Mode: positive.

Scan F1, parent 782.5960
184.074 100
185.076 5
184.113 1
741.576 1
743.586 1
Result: Ion formula probably C43H86NNaO7P+. This ion alone may not settle the call. Retention time: 9.8 min.

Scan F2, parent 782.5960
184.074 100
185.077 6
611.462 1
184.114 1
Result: Ion formula probably C45H83NO7P+. Retention time: 9.8 min.

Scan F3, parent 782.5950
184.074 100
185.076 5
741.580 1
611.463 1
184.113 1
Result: Ion formula probably C45H83NO7P+. Retention time: 9.8 min.

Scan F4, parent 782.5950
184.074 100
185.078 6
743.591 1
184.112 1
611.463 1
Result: Ion formula probably C45H83NO7P+. Retention time: 9.9 min.

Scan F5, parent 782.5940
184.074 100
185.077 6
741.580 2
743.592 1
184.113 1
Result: Ion formula probably C45H83NO7P+. Retention time: 9.9 min.

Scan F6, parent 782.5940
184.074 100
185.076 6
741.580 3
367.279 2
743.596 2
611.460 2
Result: Ion formula probably C45H83NO7P+. Retention time: 10.1 min.

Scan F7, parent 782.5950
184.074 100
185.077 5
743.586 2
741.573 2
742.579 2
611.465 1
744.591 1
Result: Ion formula probably C43H86NNaO7P+. This ion alone may not settle the call. Retention time: 10.2 min.

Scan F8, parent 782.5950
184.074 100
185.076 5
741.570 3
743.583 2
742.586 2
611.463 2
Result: Ion formula probably C43H86NNaO7P+. This ion alone may not settle the call. Retention time: 10.2 min.

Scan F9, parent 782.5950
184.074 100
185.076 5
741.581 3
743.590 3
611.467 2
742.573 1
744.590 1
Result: Ion formula probably C43H86NNaO7P+. This ion alone may not settle the call. Retention time: 10.3 min.

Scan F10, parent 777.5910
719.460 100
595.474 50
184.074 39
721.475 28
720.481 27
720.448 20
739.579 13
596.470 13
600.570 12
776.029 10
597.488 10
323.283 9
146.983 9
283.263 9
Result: Ion formula probably C45H82N2O6P+. Retention time: 10.4 min.

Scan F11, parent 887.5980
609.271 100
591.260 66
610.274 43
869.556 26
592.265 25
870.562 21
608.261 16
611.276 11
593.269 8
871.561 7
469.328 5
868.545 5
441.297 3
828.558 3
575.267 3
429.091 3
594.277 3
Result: Likely siloxane background ion. This scan alone may not settle the call. Retention time: 11.3 min.

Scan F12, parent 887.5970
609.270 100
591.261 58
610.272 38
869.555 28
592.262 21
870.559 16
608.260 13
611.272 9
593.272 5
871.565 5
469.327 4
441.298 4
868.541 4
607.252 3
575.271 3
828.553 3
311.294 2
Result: Likely siloxane background ion. This scan alone may not settle the call. Retention time: 11.3 min.

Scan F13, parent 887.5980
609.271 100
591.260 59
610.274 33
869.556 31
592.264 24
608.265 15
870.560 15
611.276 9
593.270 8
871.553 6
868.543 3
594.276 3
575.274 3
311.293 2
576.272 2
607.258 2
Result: Likely siloxane background ion. This scan alone may not settle the call. Retention time: 11.4 min.

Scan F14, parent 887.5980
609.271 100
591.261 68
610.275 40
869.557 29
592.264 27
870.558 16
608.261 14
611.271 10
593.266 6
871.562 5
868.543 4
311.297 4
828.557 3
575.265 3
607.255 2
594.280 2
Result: Likely siloxane background ion. This scan alone may not settle the call. Retention time: 11.4 min.

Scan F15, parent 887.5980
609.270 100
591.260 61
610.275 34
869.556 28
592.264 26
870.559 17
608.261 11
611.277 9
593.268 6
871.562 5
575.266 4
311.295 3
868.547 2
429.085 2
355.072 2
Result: Likely siloxane background ion. This scan alone may not settle the call. Retention time: 11.4 min.

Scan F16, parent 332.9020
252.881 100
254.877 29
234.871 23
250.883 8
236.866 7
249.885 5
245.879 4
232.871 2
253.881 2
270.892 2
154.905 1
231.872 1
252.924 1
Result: Likely inorganic or metal-containing ion. Retention time: 11.6 min.

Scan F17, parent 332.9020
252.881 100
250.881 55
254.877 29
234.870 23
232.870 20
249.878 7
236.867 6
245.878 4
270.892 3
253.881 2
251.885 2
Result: Likely inorganic or metal-containing ion. Retention time: 11.7 min.

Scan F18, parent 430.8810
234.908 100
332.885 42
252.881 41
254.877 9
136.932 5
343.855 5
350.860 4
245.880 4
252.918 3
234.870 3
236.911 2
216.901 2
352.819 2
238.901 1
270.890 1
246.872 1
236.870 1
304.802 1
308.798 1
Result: Likely inorganic or metal-containing ion. Retention time: 11.7 min.

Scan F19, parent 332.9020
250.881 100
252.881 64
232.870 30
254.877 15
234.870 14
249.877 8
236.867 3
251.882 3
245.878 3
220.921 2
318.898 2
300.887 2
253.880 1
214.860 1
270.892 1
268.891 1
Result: Likely inorganic or metal-containing ion. Retention time: 11.7 min.

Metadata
Source: Camellia sinensis
Study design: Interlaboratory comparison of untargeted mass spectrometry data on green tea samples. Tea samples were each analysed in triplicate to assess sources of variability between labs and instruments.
Run details: material: green tea
Project: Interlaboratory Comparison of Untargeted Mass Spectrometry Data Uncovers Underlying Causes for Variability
Keywords: natural products, green tea, comparison
